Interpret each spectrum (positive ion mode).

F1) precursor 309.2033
strong (>30%): 59.0499 [C3H7O+] 309.2034 [C16H30NaO4+ (precursor)]
medium (5-30%): 57.0343 [C3H5O+] 111.0421 [C4H8NaO2+] 117.0912 [C6H13O2+] 181.0859 221.1508 294.8362
weak (<5%): 69.0704 107.0494 [C7H7O+] 111.1170 149.0598
Identity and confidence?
Tentatively 2,2,4-Trimethyl-1,3-pentadienol diisobutyrate, CC(C)C(=O)OCC(C)(C)C(OC(=O)C(C)C)C(C)C (C16H30O4, [M+Na]+). (p = 0.52). RT = 1352 s.
Candidates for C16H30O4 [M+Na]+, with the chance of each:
- 2,2,4-Trimethyl-1,3-pentadienol diisobutyrate, CC(C)C(=O)OCC(C)(C)C(OC(=O)C(C)C)C(C)C: 0.52
- other: 0.48

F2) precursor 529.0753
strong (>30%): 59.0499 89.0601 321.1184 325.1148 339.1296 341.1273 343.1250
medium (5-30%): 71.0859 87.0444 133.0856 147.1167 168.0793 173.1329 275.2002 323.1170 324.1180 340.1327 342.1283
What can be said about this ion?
Fragments with one fitting formula: 173.1329 C13H17+, 89.0601 C4H9O2+, 87.0444 C4H7O2+, 71.0859 C5H11+. Often a marker: 89.0601 (polyethylene glycol unit); isomers are possible. RT = 1354 s

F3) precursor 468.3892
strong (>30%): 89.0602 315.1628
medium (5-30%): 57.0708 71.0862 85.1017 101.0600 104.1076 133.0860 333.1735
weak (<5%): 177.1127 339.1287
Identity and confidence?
Ion C24H54NO7+, likely [M+NH4]+ of C24H50O7; structure open. Some main peaks are unassigned, so the spectrum may be mixed. RT = 1354 s

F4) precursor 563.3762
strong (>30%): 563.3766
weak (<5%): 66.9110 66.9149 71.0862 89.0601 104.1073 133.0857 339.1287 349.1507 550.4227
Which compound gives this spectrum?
Composition C27H56NaO10+; not identified further. Another ion of the same compound would help confirm this. RT = 1354 s

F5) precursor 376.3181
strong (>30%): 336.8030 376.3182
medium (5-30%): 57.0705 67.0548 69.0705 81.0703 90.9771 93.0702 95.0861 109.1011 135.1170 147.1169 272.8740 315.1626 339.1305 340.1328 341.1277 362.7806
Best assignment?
Composition C22H43NNaO2+; not identified further. Another ion of the same compound would help confirm this. RT = 1355 s

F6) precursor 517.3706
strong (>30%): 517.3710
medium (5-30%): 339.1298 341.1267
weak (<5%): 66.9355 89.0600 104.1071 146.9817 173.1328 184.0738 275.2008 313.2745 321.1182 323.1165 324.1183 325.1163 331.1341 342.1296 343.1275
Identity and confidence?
Composition C26H54NaO8+; not identified further. Another ion of the same compound would help confirm this. RT = 1355 s

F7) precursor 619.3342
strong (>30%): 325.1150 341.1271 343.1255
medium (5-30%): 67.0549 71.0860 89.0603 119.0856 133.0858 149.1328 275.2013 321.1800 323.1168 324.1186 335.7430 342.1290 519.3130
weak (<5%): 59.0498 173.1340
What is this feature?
Fragments with one fitting formula: 149.1328 C11H17+, 119.0856 C9H11+, 89.0603 C4H9O2+, 71.0860 C5H11+, 67.0549 C5H7+. Often a marker: 89.0603 (polyethylene glycol unit); isomers are possible. RT = 1356 s

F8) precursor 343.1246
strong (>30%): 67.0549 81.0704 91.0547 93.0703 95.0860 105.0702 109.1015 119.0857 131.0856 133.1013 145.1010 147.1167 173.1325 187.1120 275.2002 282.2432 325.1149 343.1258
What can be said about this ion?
Ranked ion formulas (unconfirmed): C13H19N4O7+ 0.75. The first would be C13H18N4O7 as [M+H]+. Under C13H19N4O7+: peaks explained: 325.1149 C13H17N4O6+, 147.1167 C11H15+, 145.1010 C11H13+, 133.1013 C10H13+, 131.0856 C10H11+, 119.0857 C9H11+, 109.1015 C8H13+, 105.0702 C8H9+, 95.0860 C7H11+, 93.0703 C7H9+, 91.0547 C7H7+, 81.0704 C6H9+, 67.0549 C5H7+. Neutral losses: H2O to 325.1149. RT = 1356 s

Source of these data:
Species: Vulcanidas insolatus
Mass spectrometer: Q Exactive
Preparation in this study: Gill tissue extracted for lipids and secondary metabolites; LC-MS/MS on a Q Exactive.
Sample: material: gill tissue
Study: Bathymodiolus comp
MassIVE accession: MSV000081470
